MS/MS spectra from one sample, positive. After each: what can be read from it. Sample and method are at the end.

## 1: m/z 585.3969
89.0598 -- 212 [C4H9O2+]
261.1309 -- 665 [C10H22NaO6+]
319.1366 -- 5127 [C12H24NaO8+]
320.1409 -- 276
527.3929 -- 858
585.3979 -- 10000 [C30H58NaO9+ precursor]
Which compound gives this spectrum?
[M+Na]+ of C30H58O9; a weak lead is CCCCCCCCCCCCCCCCCC(=O)OCCOCCOCCOCCOCCOCC(=O)O or something close to it. Retention 525 s.
Candidates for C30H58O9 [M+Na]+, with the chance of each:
- 70% CCCCCCCCCCCCCCCCCC(=O)OCCOCCOCCOCCOCCOCC(=O)O
- 30% something else

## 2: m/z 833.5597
67.0545 -- 635 [C5H7+]
79.0544 -- 466 [C6H7+]
87.0442 -- 828 [C4H7O2+]
89.0599 -- 3801 [C4H9O2+]
119.0852 -- 396 [C9H11+]
121.1010 -- 385 [C9H13+]
131.0862 -- 359 [C10H11+]
133.0861 -- 1732
171.1377 -- 448 [C10H19O2+]
227.2011 -- 1234 [C14H27O2+]
311.2957 -- 1322 [C20H39O2+]
312.2960 -- 695
313.3017 -- 572
364.2682 -- 436
564.3593 -- 407
635.1276 -- 363
688.5679 -- 387
833.5594 -- 10000 [C42H82NaO14+ precursor]
Which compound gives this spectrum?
[M+Na]+ of C42H82O14; a weak lead is CCCCCCCCCCCC(=O)OCCOCCOCCOCCOCCOCCOCCOCCOCCOCCOCCOC(=O)CCCCCCC or something close to it. This ion alone may not settle the call. Retention 525 s.

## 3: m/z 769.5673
89.0598 -- 2142 [C4H9O2+]
133.0861 -- 1011
311.2943 -- 10000 [C20H39O2+]
312.2977 -- 1072
What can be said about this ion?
[M+H]+ of C40H80O13; a weak lead is CCCCCCCCCCCCCCCCCC(=O)OCCOCCOCCOCCOCCOCCOCCOCCOCCOCCOCCO or something close to it. Retention 525 s.
Candidates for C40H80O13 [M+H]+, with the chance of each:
- 67% CCCCCCCCCCCCCCCCCC(=O)OCCOCCOCCOCCOCCOCCOCCOCCOCCOCCOCCO
- 33% something else

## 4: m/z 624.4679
103.0391 -- 1024 [C4H7O3+]
311.2943 -- 10000 [C20H39O2+]
312.2975 -- 1046
What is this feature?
[M+NH4]+ of C32H62O10; a weak lead is CCCCCCCCCCCCCCCCCC(=O)OCCOCCOCCOCCOCCOCCOCC(=O)O or something close to it. Likely class: Carboxylic acids and derivatives. Retention 526 s.
Candidates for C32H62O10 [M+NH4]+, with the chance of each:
- 30% polysorbate 60, CCCCCCCCCCCCCCCCCC(=O)OCCOCC(OCCO)C1OCC(OCCO)C1OCCO
- 30% CCCCCCCCCCCCCCCCCC(=O)OCCOCCOCCOCCOCCOCCOCC(=O)O
- 40% something else

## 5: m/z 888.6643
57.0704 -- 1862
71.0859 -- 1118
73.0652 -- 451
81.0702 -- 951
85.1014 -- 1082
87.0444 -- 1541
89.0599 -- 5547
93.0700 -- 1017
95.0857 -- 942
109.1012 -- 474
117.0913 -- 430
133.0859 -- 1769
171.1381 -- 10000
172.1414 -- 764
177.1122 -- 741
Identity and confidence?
Small ions: 171.1381 C10H19O2+, 95.0857 C7H11+, 93.0700 C7H9+, 89.0599 C4H9O2+, 87.0444 C4H7O2+, 85.1014 C6H13+, 81.0702 C6H9+, 71.0859 C5H11+, 57.0704 C4H9+. Possible markers: 89.0599 (polyethylene glycol unit). Retention 527 s.

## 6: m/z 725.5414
57.0704 -- 461 [C4H9+]
71.0859 -- 404 [C5H11+]
89.0599 -- 2284 [C4H9O2+]
133.0861 -- 1109
227.2010 -- 1110 [C14H27O2+]
311.2944 -- 10000 [C20H39O2+]
312.2976 -- 927
What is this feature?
[M+H]+ of C38H76O12; a weak lead is CCCCCCCCCCCCCCCCCC(=O)OCCOCCOCCOCCOCCOCCOCCOCCOCCOCCO or something close to it. Retention 527 s.
Candidates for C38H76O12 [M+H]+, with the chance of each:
- 55% CCCCCCCCCCCCCCCCCC(=O)OCCOCCOCCOCCOCCOCCOCCOCCOCCOCCO
- 45% something else

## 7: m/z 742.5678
89.0599 -- 1750 [C4H9O2+]
133.0861 -- 963
311.2944 -- 10000 [C20H39O2+]
312.2977 -- 1061
Annotation?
[M+NH4]+ of C38H76O12; a weak lead is CCCCCCCCCCCCCCCCCC(=O)OCCOCCOCCOCCOCCOCCOCCOCCOCCOCCO or something close to it. Retention 527 s.
Candidates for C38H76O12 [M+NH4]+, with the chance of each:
- 69% CCCCCCCCCCCCCCCCCC(=O)OCCOCCOCCOCCOCCOCCOCCOCCOCCOCCO
- 31% something else

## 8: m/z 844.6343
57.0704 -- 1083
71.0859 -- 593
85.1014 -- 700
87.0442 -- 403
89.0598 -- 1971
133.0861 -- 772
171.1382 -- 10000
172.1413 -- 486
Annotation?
Small ions: 171.1382 C10H19O2+, 89.0598 C4H9O2+, 85.1014 C6H13+, 71.0859 C5H11+, 57.0704 C4H9+. Possible markers: 89.0598 (polyethylene glycol unit). Retention 528 s.

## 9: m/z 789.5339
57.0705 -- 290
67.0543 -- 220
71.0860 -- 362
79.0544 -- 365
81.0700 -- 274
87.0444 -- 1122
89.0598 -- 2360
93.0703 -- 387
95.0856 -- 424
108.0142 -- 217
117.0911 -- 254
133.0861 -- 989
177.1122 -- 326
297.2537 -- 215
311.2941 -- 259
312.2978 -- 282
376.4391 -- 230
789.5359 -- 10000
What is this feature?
Small ions: 117.0911 C6H13O2+, 95.0856 C7H11+, 93.0703 C7H9+, 89.0598 C4H9O2+, 87.0444 C4H7O2+, 81.0700 C6H9+, 79.0544 C6H7+, 71.0860 C5H11+, 67.0543 C5H7+, 57.0705 C4H9+. Possible markers: 89.0598 (polyethylene glycol unit). Retention 528 s.

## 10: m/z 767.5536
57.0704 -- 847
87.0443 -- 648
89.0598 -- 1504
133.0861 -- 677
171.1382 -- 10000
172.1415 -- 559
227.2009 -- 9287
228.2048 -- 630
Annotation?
Small ions: 171.1382 C10H19O2+, 89.0598 C4H9O2+, 87.0443 C4H7O2+, 57.0704 C4H9+. Possible markers: 89.0598 (polyethylene glycol unit). Retention 529 s.

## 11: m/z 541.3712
89.0599 -- 249
171.1381 -- 318 [C10H19O2+]
231.0841 -- 747 [C8H16NaO6+]
275.1102 -- 3374 [C10H20NaO7+]
483.3658 -- 356 [C26H52NaO6+ loss of C2H2O2]
541.3716 -- 10000 [C28H54NaO8+ precursor]
Identity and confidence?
Likely CCCCCCCCCCCCCCCCCC(=O)OCCOCCOCCOCCOCC(=O)O or a close isomer (C28H54O8, [M+Na]+). Retention 529 s.
Candidates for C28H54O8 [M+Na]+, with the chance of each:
- 77% CCCCCCCCCCCCCCCCCC(=O)OCCOCCOCCOCCOCC(=O)O
- 23% something else

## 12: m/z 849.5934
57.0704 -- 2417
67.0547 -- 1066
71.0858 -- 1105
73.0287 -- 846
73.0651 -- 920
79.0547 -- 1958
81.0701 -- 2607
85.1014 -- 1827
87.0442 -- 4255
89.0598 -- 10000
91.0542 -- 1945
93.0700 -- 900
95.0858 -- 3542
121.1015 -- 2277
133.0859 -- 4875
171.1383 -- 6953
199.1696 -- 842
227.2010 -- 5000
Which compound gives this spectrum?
Small ions: 171.1383 C10H19O2+, 121.1015 C9H13+, 95.0858 C7H11+, 93.0700 C7H9+, 91.0542 C7H7+, 89.0598 C4H9O2+, 87.0442 C4H7O2+, 85.1014 C6H13+, 81.0701 C6H9+, 79.0547 C6H7+, 73.0651 C4H9O+, 73.0287 C3H5O2+, 71.0858 C5H11+, 67.0547 C5H7+, 57.0704 C4H9+. Possible markers: 91.0542 (benzyl or tropylium), 89.0598 (polyethylene glycol unit). Retention 529 s.

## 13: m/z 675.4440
57.0704 -- 2559 [C4H9+]
59.0497 -- 1479 [C3H7O+]
67.0546 -- 773 [C5H7+]
71.0859 -- 1780 [C5H11+]
73.0287 -- 668 [C3H5O2+]
73.0653 -- 783 [C4H9O+]
85.1012 -- 1621 [C6H13+]
87.0443 -- 3240 [C4H7O2+]
89.0598 -- 7393
95.0858 -- 1891 [C7H11+]
117.0914 -- 815 [C6H13O2+]
133.0860 -- 3777
143.1068 -- 1593 [C8H15O2+]
177.1126 -- 722
199.1693 -- 3772 [C12H23O2+]
227.2010 -- 7168 [C14H27O2+]
228.2049 -- 779
675.4450 -- 10000 [C34H68KO10+ precursor]
Best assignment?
Likely formula C34H68O10 ([M+K]+, ion C34H68KO10+). This ion alone may not settle the call. Retention 530 s.

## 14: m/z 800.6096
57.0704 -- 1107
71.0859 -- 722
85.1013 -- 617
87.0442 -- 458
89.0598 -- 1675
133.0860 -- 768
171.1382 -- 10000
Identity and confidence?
Small ions: 171.1382 C10H19O2+, 89.0598 C4H9O2+, 85.1013 C6H13+, 71.0859 C5H11+, 57.0704 C4H9+. Possible markers: 89.0598 (polyethylene glycol unit). Retention 531 s.

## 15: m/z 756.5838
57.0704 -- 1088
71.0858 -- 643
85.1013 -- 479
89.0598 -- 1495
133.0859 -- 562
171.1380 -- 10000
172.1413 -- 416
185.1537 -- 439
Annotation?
Small ions: 171.1380 C10H19O2+, 89.0598 C4H9O2+, 71.0858 C5H11+, 57.0704 C4H9+. Retention 533 s.

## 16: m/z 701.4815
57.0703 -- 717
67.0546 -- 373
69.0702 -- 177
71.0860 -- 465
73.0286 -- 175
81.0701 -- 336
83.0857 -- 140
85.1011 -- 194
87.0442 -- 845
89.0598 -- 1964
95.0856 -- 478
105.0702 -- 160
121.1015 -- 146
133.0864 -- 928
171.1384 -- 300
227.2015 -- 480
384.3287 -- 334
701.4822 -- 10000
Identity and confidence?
Small ions: 171.1384 C10H19O2+, 121.1015 C9H13+, 105.0702 C8H9+, 95.0856 C7H11+, 89.0598 C4H9O2+, 87.0442 C4H7O2+, 85.1011 C6H13+, 83.0857 C6H11+, 81.0701 C6H9+, 73.0286 C3H5O2+, 71.0860 C5H11+, 69.0702 C5H9+, 67.0546 C5H7+, 57.0703 C4H9+. Possible markers: 89.0598 (polyethylene glycol unit). Formula candidates: C38H69O11+ 0.43. Retention 534 s.

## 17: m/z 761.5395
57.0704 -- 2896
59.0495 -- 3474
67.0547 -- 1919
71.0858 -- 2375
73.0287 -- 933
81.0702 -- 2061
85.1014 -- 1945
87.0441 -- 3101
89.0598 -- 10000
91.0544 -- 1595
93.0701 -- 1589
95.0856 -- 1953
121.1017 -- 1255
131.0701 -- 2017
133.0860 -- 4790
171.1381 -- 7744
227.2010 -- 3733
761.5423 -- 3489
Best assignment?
Small ions: 171.1381 C10H19O2+, 131.0701 C6H11O3+, 121.1017 C9H13+, 95.0856 C7H11+, 93.0701 C7H9+, 91.0544 C7H7+, 89.0598 C4H9O2+, 87.0441 C4H7O2+, 85.1014 C6H13+, 81.0702 C6H9+, 73.0287 C3H5O2+, 71.0858 C5H11+, 67.0547 C5H7+, 59.0495 C3H7O+, 57.0704 C4H9+. Possible markers: 91.0544 (benzyl or tropylium), 89.0598 (polyethylene glycol unit). Retention 535 s.

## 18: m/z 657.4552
57.0704 -- 1093 [C4H9+]
59.0495 -- 662 [C3H7O+]
67.0547 -- 266 [C5H7+]
71.0858 -- 837 [C5H11+]
73.0286 -- 441 [C3H5O2+]
81.0700 -- 264 [C6H9+]
85.1012 -- 485 [C6H13+]
87.0443 -- 751 [C4H7O2+]
89.0598 -- 2656
95.0856 -- 551 [C7H11+]
97.1011 -- 455 [C7H13+]
133.0864 -- 1116
171.1382 -- 479 [C10H19O2+]
177.1124 -- 443
199.1697 -- 672 [C12H23O2+]
227.2007 -- 1984 [C14H27O2+]
228.2040 -- 230
657.4557 -- 10000 [C34H66NaO10+ precursor]
Which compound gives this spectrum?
Likely formula C34H66O10 ([M+Na]+, ion C34H66NaO10+). This ion alone may not settle the call. Retention 537 s.

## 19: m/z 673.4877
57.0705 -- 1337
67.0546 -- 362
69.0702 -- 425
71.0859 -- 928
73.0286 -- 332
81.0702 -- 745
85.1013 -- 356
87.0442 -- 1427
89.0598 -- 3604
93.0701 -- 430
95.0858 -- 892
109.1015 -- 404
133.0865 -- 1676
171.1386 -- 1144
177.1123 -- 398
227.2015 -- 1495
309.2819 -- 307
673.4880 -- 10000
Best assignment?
Formula candidates: C37H69O10+ 0.82. Top candidate: [M+H]+ of C37H68O10. If C37H69O10+: peaks explained: 227.2015 C14H27O2+, 171.1386 C10H19O2+, 109.1015 C8H13+, 95.0858 C7H11+, 93.0701 C7H9+, 87.0442 C4H7O2+, 85.1013 C6H13+, 81.0702 C6H9+, 73.0286 C3H5O2+, 71.0859 C5H11+, 69.0702 C5H9+, 67.0546 C5H7+, 57.0705 C4H9+. Retention 540 s.

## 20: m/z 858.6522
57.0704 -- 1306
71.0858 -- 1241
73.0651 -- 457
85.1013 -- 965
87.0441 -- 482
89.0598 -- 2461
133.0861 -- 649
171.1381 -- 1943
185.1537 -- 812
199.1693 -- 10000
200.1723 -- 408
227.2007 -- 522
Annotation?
Small ions: 171.1381 C10H19O2+, 89.0598 C4H9O2+, 85.1013 C6H13+, 71.0858 C5H11+, 57.0704 C4H9+. Possible markers: 89.0598 (polyethylene glycol unit). Retention 541 s.

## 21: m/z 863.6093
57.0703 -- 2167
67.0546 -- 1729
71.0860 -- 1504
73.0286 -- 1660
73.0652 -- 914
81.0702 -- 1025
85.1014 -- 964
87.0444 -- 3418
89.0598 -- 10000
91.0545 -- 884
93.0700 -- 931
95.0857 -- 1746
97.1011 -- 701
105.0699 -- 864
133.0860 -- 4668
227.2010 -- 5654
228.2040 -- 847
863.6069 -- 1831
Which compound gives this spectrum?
Small ions: 105.0699 C8H9+, 97.1011 C7H13+, 95.0857 C7H11+, 93.0700 C7H9+, 91.0545 C7H7+, 89.0598 C4H9O2+, 87.0444 C4H7O2+, 85.1014 C6H13+, 81.0702 C6H9+, 73.0652 C4H9O+, 73.0286 C3H5O2+, 71.0860 C5H11+, 67.0546 C5H7+, 57.0703 C4H9+. Possible markers: 89.0598 (polyethylene glycol unit). Retention 542 s.

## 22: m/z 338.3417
57.0704 -- 5557 [C4H9+]
69.0702 -- 6367 [C5H9+]
71.0859 -- 3696 [C5H11+]
81.0701 -- 4656 [C6H9+]
83.0857 -- 7280 [C6H11+]
95.0855 -- 4524 [C7H11+]
97.0648 -- 2094 [C6H9O+]
97.1012 -- 7759 [C7H13+]
100.0757 -- 2297 [C5H10NO+]
109.1012 -- 3015 [C8H13+]
111.1169 -- 3660 [C8H15+]
114.0915 -- 2471 [C6H12NO+]
121.1012 -- 3379 [C9H13+]
135.1170 -- 3467 [C10H15+]
149.1326 -- 2571 [C11H17+ loss of C11H27NO]
303.3044 -- 3445 [C22H39+ loss of H2O + NH3]
321.3152 -- 3857 [C22H41O+ loss of NH3]
338.3418 -- 10000 [C22H44NO+ precursor]
What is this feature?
Likely formula C22H43NO ([M+H]+, ion C22H44NO+). Retention 542 s.

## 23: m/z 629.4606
57.0704 -- 676 [C4H9+]
59.0498 -- 257 [C3H7O+]
69.0702 -- 230 [C5H9+]
71.0858 -- 239 [C5H11+]
73.0287 -- 310 [C3H5O2+]
81.0702 -- 390 [C6H9+]
89.0598 -- 2104
93.0700 -- 197 [C7H9+]
95.0856 -- 313 [C7H11+]
109.1013 -- 285 [C8H13+]
117.0916 -- 182 [C6H13O2+]
133.0860 -- 723
171.1380 -- 914 [C10H19O2+]
227.2010 -- 1406 [C14H27O2+]
398.3176 -- 192
488.7379 -- 182
542.1973 -- 178
629.4612 -- 10000 [C33H66NaO9+ precursor]
Which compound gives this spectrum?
Ion formula probably C33H66NaO9+. This ion alone may not settle the call. Retention 543 s.

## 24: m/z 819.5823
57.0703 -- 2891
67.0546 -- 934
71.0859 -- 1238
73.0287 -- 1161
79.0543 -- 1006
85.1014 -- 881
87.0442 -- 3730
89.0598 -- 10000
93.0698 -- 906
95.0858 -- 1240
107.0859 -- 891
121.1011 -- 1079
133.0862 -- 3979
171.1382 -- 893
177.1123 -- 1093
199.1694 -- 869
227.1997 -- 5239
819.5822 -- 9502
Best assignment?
Small ions: 171.1382 C10H19O2+, 121.1011 C9H13+, 107.0859 C8H11+, 95.0858 C7H11+, 93.0698 C7H9+, 89.0598 C4H9O2+, 87.0442 C4H7O2+, 85.1014 C6H13+, 79.0543 C6H7+, 73.0287 C3H5O2+, 71.0859 C5H11+, 67.0546 C5H7+, 57.0703 C4H9+. Possible markers: 89.0598 (polyethylene glycol unit). Retention 543 s.

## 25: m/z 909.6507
57.0703 -- 930 [C4H9+]
67.0545 -- 1337 [C5H7+]
71.0858 -- 1215 [C5H11+]
81.0701 -- 2246 [C6H9+]
87.0441 -- 3777 [C4H7O2+]
89.0598 -- 10000 [C4H9O2+]
91.0541 -- 1335 [C7H7+]
95.0857 -- 2686 [C7H11+]
97.1009 -- 853 [C7H13+]
105.0696 -- 974 [C8H9+]
109.1012 -- 1318 [C8H13+]
121.1019 -- 862 [C9H13+]
131.0855 -- 1120 [C10H11+]
133.0858 -- 4043
145.1014 -- 857 [C11H13+]
159.1172 -- 1129 [C12H15+]
199.1690 -- 1111 [C12H23O2+]
227.2004 -- 2659 [C14H27O2+]
What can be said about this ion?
Likely formula C46H94O15 ([M+Na]+, ion C46H94NaO15+). This ion alone may not settle the call. Retention 544 s.

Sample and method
Source: Homo sapiens
Acquired on: Q Exactive
Material: feces
Extract: 50% ethanol
Swab type: S1
Method: C18 RP-UHPLC Q Exactive positive
Study: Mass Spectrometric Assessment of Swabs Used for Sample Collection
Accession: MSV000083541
